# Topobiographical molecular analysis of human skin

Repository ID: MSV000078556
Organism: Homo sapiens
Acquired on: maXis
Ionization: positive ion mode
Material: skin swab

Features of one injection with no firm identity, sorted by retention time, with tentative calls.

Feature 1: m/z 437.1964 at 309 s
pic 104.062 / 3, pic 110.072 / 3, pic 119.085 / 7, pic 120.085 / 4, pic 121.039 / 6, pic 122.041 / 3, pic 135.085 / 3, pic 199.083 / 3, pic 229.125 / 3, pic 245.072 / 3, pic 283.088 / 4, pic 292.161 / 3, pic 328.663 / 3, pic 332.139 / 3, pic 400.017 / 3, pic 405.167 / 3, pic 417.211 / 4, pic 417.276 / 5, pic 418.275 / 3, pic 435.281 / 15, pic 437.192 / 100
Tentative composition C24H30NaO6+. This ion alone may not settle the call.

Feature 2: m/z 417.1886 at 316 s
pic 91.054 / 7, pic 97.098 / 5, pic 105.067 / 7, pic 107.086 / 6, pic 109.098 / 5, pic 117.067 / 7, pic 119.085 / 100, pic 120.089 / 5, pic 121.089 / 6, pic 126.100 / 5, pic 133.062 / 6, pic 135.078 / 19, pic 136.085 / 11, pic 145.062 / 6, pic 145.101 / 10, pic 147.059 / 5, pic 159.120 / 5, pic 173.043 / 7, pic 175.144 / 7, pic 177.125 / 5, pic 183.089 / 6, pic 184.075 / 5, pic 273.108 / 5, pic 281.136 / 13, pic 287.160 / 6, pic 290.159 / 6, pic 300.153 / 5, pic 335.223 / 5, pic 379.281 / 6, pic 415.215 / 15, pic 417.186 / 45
Tentative composition C23H29O7+. This scan alone may not settle the call.
Fragment ions: 91.054: C7H7+; 107.086: C8H11+; 119.085: C9H11+; 135.078: C9H11O+; 145.062: C10H9O+; 145.101: C11H13+; 173.043: C7H9O5+; 177.125: C12H17O+; 273.108: C16H17O4+; 281.136: C15H21O5+; 287.160: C18H23O3+; 417.186: C23H29O7+ precursor

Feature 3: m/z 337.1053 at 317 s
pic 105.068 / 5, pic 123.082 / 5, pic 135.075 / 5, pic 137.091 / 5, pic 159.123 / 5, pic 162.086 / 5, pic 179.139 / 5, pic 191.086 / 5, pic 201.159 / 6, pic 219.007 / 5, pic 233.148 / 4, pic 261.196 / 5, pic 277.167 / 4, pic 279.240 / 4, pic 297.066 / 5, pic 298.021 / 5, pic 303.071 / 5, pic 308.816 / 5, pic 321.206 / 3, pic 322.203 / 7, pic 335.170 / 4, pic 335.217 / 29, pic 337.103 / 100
The ion is C18H18NaO5+. This ion alone may not settle the call.

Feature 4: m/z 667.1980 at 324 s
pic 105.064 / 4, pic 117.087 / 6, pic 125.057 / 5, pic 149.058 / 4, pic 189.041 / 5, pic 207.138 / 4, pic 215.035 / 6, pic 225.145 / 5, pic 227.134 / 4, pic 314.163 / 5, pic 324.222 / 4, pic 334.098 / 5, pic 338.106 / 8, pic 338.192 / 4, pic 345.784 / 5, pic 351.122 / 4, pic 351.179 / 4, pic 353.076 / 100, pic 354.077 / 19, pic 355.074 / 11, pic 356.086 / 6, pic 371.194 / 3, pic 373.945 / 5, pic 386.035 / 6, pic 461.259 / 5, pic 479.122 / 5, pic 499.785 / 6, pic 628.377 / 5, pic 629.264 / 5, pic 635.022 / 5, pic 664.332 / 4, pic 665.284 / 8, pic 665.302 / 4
Tentative composition C32H36NaO14+. This scan alone may not settle the call.
Fragment ions: 207.138: C13H19O2+; 215.035: C12H7O4+

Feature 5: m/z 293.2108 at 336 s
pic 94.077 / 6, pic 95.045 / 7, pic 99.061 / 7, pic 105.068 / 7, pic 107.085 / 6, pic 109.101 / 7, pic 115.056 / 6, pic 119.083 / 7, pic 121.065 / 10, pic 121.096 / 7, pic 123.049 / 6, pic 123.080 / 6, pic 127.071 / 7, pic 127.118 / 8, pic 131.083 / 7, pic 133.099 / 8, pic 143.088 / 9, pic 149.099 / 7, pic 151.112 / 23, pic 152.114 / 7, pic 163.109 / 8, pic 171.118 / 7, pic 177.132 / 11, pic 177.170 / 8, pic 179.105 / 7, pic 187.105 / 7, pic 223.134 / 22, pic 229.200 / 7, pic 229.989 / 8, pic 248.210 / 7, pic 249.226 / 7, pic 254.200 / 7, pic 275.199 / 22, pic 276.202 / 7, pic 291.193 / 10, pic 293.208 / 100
Tentative composition C18H29O3+.

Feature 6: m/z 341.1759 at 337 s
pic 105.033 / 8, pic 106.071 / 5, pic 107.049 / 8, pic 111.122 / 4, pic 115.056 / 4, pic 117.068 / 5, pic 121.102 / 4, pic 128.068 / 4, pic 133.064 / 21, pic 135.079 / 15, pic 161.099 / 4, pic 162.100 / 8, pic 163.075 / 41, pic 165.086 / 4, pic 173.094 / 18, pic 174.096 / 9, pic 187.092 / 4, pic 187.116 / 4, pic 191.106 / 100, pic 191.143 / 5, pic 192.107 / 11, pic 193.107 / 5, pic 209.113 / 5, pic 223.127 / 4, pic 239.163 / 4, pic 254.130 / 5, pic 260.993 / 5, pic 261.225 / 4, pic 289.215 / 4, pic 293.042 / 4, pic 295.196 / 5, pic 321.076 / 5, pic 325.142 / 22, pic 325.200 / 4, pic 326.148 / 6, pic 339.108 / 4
Tentatively Bisphenol A diglycidyl ether, CC(C)(c1ccc(OCC2CO2)cc1)c1ccc(OCC2CO2)cc1 (C21H24O4, [M+H]+). This scan alone may not settle the call.
Fragment ions: 105.033: C7H5O+; 107.049: C7H7O+; 117.068: C9H9+; 133.064: C9H9O+; 135.079: C9H11O+; 163.075: C10H11O2+; 173.094: C12H13O+; 191.106: C12H15O2+; 191.143: C13H19O+; 325.142: C20H21O4+ (loss of CH4)
Chance of each structure for C21H24O4 [M+H]+: Bisphenol A diglycidyl ether, CC(C)(c1ccc(OCC2CO2)cc1)c1ccc(OCC2CO2)cc1 (62%); CC(C)(c1ccc(OCC2CO2)cc1)c1ccc(C2COOC2)cc1 (3%); other (35%)

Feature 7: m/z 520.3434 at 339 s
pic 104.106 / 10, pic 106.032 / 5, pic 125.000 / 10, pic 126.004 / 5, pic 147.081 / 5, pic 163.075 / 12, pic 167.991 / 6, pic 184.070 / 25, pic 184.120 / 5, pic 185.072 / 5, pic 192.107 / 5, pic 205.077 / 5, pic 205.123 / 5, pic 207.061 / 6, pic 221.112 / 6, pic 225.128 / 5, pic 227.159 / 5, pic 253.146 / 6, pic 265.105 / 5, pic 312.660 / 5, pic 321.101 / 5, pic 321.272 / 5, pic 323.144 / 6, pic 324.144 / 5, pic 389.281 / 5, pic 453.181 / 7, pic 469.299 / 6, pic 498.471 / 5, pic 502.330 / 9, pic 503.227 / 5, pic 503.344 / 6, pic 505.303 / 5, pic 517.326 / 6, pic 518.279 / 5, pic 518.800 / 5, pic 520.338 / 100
A weak lead: LPC 18:2, C26H50NO7P, [M+H]+. This scan alone may not settle the call.
Fragment ions: 104.106: C5H14NO+; 125.000: C2H6O4P+; 147.081: C10H11O+; 163.075: C10H11O2+; 184.070: C5H15NO4P+; 205.123: C13H17O2+; 225.128: C16H17O+; 389.281: C21H42O4P+; 502.330: C26H49NO6P+ (loss of H2O); 520.338: C26H51NO7P+ precursor

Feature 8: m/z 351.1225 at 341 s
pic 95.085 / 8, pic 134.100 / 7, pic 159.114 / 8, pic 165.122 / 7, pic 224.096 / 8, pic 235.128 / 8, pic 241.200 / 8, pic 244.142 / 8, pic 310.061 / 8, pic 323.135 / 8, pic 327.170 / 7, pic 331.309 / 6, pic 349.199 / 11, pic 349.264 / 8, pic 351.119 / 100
Tentative composition C19H20NaO5+. This ion alone may not settle the call.

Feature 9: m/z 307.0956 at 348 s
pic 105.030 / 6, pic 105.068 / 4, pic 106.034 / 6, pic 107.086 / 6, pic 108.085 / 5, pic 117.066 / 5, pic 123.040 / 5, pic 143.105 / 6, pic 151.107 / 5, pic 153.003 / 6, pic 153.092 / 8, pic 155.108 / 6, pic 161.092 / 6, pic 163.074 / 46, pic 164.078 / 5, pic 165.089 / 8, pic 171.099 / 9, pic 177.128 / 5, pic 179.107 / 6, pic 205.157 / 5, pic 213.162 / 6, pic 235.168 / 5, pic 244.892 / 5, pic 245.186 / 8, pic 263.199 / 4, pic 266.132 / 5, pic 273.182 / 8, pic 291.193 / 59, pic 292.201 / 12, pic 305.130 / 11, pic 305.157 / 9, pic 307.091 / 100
Tentative composition C17H16NaO4+. This ion alone may not settle the call.

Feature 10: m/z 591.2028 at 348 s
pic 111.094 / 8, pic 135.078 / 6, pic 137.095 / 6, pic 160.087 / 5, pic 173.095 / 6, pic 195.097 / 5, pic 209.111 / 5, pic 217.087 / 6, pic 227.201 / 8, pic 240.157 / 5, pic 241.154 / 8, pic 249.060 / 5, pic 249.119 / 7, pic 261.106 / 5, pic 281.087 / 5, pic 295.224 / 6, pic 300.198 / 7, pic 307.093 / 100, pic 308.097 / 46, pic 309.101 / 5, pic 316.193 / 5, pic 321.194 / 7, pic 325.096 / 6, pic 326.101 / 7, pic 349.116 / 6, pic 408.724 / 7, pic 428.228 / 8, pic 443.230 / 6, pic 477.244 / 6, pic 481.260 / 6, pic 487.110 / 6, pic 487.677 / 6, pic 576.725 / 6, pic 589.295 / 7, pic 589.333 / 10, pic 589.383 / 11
Tentative composition C34H32NaO8+. This scan alone may not settle the call.
Fragment ions: 135.078: C7H12NaO+; 137.095: C9H13O+; 173.095: C12H13O+; 195.097: C9H16NaO3+; 209.111: C10H18NaO3+; 217.087: C13H13O3+; 241.154: C15H22NaO+; 261.106: C13H18NaO4+; 349.116: C23H18NaO2+

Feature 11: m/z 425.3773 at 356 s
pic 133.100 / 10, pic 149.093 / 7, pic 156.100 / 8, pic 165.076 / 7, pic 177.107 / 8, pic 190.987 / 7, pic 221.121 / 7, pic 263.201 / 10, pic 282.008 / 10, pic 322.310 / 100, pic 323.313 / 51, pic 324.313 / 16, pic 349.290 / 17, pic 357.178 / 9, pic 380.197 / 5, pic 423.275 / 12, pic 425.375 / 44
Tentatively CCCCCCCCC=CCCCCCCCC(=O)NCCC[N+](C)(C)CC(=O)[O-] or a related isomer (C25H48N2O3, [M+H]+). This scan alone may not settle the call.
Fragment ions: 133.100: C10H13+; 149.093: C10H13O+; 156.100: C8H14NO2+; 322.310: C21H40NO+; 425.375: C25H49N2O3+ precursor
Chance of each structure for C25H48N2O3 [M+H]+: CCCCCCCCC=CCCCCCCCC(=O)NCCC[N+](C)(C)CC(=O)[O-] (54%); other (46%)

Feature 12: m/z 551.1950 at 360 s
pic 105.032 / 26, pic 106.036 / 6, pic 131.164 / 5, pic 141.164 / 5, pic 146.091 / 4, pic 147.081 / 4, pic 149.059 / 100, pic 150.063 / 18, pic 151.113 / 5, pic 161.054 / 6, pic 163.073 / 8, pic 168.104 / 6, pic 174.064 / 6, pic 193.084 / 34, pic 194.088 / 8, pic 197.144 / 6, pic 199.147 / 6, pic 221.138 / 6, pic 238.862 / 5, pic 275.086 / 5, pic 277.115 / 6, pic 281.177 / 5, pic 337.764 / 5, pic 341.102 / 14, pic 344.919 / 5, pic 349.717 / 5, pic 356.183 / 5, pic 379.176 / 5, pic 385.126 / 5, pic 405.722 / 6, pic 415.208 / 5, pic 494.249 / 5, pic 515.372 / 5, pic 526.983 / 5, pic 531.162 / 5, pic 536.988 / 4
C30H31O10+; most likely C30H30O10 as [M+H]+. No structure assigned. This scan alone may not settle the call.
Fragment ions: 105.032: C7H5O+; 141.164: C10H21+; 147.081: C10H11O+; 149.059: C9H9O2+; 151.113: C10H15O+; 163.073: C10H11O2+; 193.084: C11H13O3+; 199.147: C15H19+; 221.138: C10H21O5+; 341.102: C19H17O6+; 385.126: C21H21O7+
Chance of each structure for C30H30O10 [M+H]+: O=C(OCCOCCOC(=O)c1ccccc1C(=O)OCCOCCOC(=O)c1ccccc1)c1ccccc1 (in silico) (18%); other (82%)

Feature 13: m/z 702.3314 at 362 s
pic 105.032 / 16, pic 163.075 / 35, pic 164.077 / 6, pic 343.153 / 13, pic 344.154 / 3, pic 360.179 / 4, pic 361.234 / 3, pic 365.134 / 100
Tentatively Di(propylene glycol) dibenzoate, CC(COCC(C)OC(=O)c1ccccc1)OC(=O)c1ccccc1 or a related isomer (C20H22O5, [2M+NH4]+). This ion alone may not settle the call.
Fragment ions: 105.032: C7H5O+; 163.075: C10H11O2+; 343.153: C20H23O5+; 360.179: C20H26NO5+

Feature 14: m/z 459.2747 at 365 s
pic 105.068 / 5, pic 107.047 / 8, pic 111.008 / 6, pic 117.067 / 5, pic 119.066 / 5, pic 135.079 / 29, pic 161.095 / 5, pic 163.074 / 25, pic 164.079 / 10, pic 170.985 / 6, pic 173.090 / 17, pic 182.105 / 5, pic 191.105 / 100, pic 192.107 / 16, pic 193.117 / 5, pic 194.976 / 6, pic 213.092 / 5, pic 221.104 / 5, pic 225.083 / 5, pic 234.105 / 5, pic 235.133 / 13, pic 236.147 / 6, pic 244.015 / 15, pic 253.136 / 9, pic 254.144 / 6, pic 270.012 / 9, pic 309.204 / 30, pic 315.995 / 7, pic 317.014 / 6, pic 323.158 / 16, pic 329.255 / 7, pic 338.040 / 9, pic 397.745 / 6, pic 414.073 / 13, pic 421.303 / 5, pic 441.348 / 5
Tentatively CCCCOCCOCC(O)COc1ccc(C(C)(C)c2ccc(OCC3CO3)cc2)cc1 (C27H38O6, [M+H]+).
Fragment ions: 105.068: C8H9+; 107.047: C7H7O+; 111.008: C5H3O3+; 117.067: C9H9+; 135.079: C9H11O+; 161.095: C11H13O+; 163.074: C10H11O2+; 191.105: C12H15O2+; 213.092: C14H13O2+; 235.133: C14H19O3+; 309.204: C18H29O4+
Chance of each structure for C27H38O6 [M+H]+: CCCCOCCOCC(O)COc1ccc(C(C)(C)c2ccc(OCC3CO3)cc2)cc1 (57%); other (43%)

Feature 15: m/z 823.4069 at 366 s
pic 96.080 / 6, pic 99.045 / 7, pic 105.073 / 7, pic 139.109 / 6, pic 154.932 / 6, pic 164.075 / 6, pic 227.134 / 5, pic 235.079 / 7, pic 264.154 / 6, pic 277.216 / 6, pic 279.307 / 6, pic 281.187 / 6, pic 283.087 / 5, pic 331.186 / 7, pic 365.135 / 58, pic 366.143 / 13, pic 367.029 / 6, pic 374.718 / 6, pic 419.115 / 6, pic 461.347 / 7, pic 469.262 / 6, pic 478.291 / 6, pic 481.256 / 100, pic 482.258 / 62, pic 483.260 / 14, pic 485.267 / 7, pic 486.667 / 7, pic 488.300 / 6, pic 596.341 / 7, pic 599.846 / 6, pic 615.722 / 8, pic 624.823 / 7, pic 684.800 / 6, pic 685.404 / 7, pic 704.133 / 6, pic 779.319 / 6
Tentatively (AA-BD)2 cylic, O=C1CCCCC(=O)OCCCCOC(=O)CCCCC(=O)OCCCCO1 or a related isomer (C20H32O8, [2M+Na]+). This ion alone may not settle the call.
Fragment ions: 99.045: C5H7O2+; 277.216: C18H29O2+; 461.347: C25H49O7+; 469.262: C21H41O11+

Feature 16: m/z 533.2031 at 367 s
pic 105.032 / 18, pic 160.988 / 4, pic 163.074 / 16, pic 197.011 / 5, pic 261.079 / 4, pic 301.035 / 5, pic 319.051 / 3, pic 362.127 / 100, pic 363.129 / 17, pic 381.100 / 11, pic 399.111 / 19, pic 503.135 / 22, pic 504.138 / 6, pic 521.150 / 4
Tentatively C#CCN(Cc1cc2c(=O)[nH]c(C)nc2cc1C)c1ccc(C(=O)NC(CCc2nn[nH]n2)C(=O)O)c(F)c1 (C26H25FN8O4, [M+H]+). This scan alone may not settle the call.
Chance of each structure for C26H25FN8O4 [M+H]+: C#CCN(Cc1cc2c(=O)[nH]c(C)nc2cc1C)c1ccc(C(=O)NC(CCc2nn[nH]n2)C(=O)O)c(F)c1 (61%); other (39%)
